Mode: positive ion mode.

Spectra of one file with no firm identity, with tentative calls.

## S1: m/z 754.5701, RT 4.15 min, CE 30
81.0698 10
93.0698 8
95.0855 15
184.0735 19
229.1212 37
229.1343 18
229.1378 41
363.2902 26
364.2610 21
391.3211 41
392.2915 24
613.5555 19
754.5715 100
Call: By mass alone: 95.0855 C7H11+, 93.0698 C7H9+, 81.0698 C6H9+.

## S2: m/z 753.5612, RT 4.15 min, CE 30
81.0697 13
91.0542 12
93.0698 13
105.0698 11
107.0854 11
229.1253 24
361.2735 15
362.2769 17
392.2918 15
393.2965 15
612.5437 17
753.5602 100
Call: Losses from the precursor: C2H8NO4P to 612.5437. Ion formula C43H79NO7P+; adduct and structure open. The selected precursor is its M+1 isotope peak. (p = 0.98)

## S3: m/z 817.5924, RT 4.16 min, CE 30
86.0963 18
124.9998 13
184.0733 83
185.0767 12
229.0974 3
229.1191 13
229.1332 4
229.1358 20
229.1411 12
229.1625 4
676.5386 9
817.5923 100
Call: Ion formula probably C48H83NO7P+. Likely class: Glycerophospholipids. The selected precursor is its M+1 isotope peak. (p = 0.84)

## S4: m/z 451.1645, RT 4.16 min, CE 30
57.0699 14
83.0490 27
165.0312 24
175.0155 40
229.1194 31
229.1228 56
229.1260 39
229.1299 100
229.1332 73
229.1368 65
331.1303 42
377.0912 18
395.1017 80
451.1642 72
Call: Losses from the precursor: C4H8 to 395.1017. By mass alone: 83.0490 C5H7O+, 57.0699 C4H9+.

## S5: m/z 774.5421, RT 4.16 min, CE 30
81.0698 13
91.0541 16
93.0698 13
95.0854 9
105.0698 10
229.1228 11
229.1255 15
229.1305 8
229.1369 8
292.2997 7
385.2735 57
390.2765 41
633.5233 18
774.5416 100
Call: Losses from the precursor: C2H8NO4P to 633.5233. Likely the lipid PE O-38:5 (C43H78NO7P, [M+Na]+). This ion alone may not settle the call. (p = 0.73)

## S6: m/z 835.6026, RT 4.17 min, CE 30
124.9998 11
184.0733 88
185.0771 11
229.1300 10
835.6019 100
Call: Likely the lipid PC 40:6 (C48H84NO8P, [M+H]+). The selected precursor is its M+1 isotope peak. (p = 0.90)

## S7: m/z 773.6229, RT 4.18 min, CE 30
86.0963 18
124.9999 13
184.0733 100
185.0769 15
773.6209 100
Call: Likely the lipid PC O-36:2 (C44H86NO7P, [M+H]+). The selected precursor is its M+1 isotope peak. (p = 0.89)

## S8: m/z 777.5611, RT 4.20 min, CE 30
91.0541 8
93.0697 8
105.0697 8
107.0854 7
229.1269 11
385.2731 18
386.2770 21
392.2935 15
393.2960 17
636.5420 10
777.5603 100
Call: Losses from the precursor: C2H8NO4P to 636.5420. Ion formula C45H79NO7P+; adduct and structure open. Likely class: Glycerophospholipids. The selected precursor is its M+1 isotope peak. (p = 0.97)

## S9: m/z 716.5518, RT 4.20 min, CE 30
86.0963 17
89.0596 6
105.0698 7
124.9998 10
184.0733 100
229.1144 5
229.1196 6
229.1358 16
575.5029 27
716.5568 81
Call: By mass alone: 105.0698 C8H9+, 89.0596 C4H9O2+, 86.0963 C5H12N+.

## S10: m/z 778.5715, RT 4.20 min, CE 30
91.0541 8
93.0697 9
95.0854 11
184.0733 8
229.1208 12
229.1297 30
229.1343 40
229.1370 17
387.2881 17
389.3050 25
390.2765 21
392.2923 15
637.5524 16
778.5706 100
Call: Losses from the precursor: C2H8NO4P to 637.5524. Ion formula probably C45H81NO7P+. Likely class: Glycerophospholipids. (p = 0.89)

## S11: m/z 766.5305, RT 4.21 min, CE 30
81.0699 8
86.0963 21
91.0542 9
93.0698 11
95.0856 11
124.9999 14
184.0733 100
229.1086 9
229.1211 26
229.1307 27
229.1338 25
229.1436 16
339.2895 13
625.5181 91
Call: By mass alone: 95.0856 C7H11+, 93.0698 C7H9+, 91.0542 C7H7+, 86.0963 C5H12N+, 81.0699 C6H9+.

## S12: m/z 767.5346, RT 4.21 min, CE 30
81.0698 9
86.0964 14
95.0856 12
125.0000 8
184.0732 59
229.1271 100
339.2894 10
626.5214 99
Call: By mass alone: 95.0856 C7H11+, 86.0964 C5H12N+, 81.0698 C6H9+.

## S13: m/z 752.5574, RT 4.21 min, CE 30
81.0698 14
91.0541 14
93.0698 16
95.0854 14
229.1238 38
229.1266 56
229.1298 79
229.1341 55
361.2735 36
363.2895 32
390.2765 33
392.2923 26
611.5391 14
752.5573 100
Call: Losses from the precursor: C2H8NO4P to 611.5391. Ion C43H79NO7P+, likely [M+H]+ of C43H78NO7P; structure open. (p = 0.97)

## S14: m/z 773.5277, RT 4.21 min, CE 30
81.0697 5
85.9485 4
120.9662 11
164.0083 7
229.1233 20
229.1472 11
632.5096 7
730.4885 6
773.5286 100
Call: Losses from the precursor: C2H8NO4P to 632.5096. By mass alone: 81.0697 C6H9+.

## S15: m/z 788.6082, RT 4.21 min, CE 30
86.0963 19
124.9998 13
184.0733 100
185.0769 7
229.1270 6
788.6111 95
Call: Ion formula probably C44H85NO8P+. The selected precursor is its M+2 isotope peak. (p = 0.53)

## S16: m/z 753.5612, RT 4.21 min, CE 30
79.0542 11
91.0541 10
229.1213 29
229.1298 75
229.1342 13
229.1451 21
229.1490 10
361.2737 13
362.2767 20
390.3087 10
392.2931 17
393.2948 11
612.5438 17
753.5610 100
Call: Losses from the precursor: C2H8NO4P to 612.5438. Likely the lipid PE O-38:5 (C43H78NO7P, [M+H]+). The selected precursor is its M+1 isotope peak. (p = 0.82)

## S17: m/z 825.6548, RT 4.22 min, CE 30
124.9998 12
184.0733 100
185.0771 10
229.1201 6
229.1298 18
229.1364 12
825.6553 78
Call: Likely the lipid PC O-40:4 (C48H90NO7P, [M+H]+). The selected precursor is its M+1 isotope peak. (p = 0.84)

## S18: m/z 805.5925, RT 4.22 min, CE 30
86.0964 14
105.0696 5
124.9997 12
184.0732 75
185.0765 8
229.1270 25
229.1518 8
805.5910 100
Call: Ion formula probably C47H83NO7P+. The selected precursor is its M+1 isotope peak. (p = 0.75)

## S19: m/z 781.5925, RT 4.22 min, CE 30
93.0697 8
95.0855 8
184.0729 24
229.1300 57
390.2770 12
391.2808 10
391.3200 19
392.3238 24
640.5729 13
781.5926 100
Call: Losses from the precursor: C2H8NO4P to 640.5729. Ion formula C45H83NO7P+; adduct and structure open. Likely class: Glycerophospholipids. The selected precursor is its M+1 isotope peak. (p = 0.95)

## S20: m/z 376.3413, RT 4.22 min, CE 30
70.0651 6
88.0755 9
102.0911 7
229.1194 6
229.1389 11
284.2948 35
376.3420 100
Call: By mass alone: 102.0911 C5H12NO+, 88.0755 C4H10NO+, 70.0651 C4H8N+.

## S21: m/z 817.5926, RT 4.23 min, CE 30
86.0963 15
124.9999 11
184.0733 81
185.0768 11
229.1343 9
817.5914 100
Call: Ion formula probably C48H83NO7P+. Likely class: Glycerophospholipids. The selected precursor is its M+1 isotope peak. (p = 0.83)

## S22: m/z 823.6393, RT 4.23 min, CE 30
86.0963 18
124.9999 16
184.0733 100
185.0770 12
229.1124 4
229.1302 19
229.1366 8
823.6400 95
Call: Likely the lipid PC O-40:5 (C48H88NO7P, [M+H]+). The selected precursor is its M+1 isotope peak. (p = 0.82)

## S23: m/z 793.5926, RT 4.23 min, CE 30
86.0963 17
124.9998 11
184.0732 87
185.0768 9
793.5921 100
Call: Likely the lipid PC O-38:6 (C46H82NO7P, [M+H]+). The selected precursor is its M+1 isotope peak. (p = 0.83)

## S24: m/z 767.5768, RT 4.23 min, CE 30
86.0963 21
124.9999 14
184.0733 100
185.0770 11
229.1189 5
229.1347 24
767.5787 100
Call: Ion formula probably C44H81NO7P+. The selected precursor is its M+1 isotope peak. (p = 0.88)

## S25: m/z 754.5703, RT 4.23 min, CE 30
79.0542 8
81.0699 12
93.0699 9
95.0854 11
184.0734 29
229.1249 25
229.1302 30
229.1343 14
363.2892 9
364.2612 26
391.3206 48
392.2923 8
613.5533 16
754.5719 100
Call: By mass alone: 95.0854 C7H11+, 93.0699 C7H9+, 81.0699 C6H9+, 79.0542 C6H7+.

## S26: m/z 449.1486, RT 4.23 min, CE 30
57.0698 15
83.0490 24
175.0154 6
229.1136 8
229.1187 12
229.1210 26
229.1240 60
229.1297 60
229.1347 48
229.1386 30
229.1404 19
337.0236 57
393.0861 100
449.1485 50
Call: Losses from the precursor: C4H8 to 393.0861. By mass alone: 83.0490 C5H7O+, 57.0698 C4H9+.

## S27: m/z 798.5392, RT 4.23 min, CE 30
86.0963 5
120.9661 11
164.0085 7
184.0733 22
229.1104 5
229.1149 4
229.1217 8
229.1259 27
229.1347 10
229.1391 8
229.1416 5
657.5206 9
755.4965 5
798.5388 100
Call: Losses from the precursor: C2H8NO4P to 657.5206. Ion formula C45H78NNaO7P+; adduct and structure open. Likely class: Glycerophospholipids. This ion alone may not settle the call. (p = 0.97)

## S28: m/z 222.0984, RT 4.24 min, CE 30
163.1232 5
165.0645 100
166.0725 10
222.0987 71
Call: Ion C9H12N5O2+, likely [M+H]+ of C9H11N5O2; structure open. Likely class: Pteridines and derivatives. (p = 0.73).
Ranked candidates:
- Isosepiapterin, CCC(=O)C1=Nc2c([nH]c(N)nc2=O)NC1 as [M+H]+ 0.30
- Dihydrobiopterin, CC(O)C(O)C1=Nc2c([nH]c(N)nc2=O)NC1 as [M+H-H2O]+ 0.12
- none of these 0.58

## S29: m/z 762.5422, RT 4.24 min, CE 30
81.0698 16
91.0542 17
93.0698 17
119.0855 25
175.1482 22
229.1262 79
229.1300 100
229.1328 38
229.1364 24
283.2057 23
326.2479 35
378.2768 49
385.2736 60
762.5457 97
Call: Ion formula probably C44H77NO7P+.
